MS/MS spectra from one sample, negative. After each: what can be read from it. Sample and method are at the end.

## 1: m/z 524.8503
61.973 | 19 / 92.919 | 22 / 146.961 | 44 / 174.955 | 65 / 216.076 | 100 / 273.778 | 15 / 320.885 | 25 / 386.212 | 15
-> Likely inorganic or metal-containing ion.

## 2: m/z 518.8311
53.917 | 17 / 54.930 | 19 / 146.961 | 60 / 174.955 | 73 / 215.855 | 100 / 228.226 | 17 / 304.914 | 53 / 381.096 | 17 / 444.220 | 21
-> Likely inorganic or metal-containing ion.

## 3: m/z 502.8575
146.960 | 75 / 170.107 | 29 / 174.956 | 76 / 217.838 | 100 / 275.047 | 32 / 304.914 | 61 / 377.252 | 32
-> Likely inorganic or metal-containing ion.

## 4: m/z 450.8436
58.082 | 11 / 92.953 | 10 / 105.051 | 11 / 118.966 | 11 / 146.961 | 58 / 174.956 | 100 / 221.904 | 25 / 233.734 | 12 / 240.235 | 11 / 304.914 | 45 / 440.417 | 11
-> Likely inorganic or metal-containing ion.

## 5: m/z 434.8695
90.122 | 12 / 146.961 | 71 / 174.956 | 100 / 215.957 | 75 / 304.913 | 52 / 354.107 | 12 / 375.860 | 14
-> Likely inorganic or metal-containing ion.

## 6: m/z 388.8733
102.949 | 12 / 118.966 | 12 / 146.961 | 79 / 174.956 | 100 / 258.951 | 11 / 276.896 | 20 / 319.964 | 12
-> Likely inorganic or metal-containing ion.

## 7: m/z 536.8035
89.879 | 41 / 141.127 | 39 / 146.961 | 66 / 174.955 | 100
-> Likely inorganic or metal-containing ion.

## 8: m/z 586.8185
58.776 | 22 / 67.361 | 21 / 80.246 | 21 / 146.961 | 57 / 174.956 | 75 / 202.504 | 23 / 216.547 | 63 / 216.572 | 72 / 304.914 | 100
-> Likely inorganic or metal-containing ion.
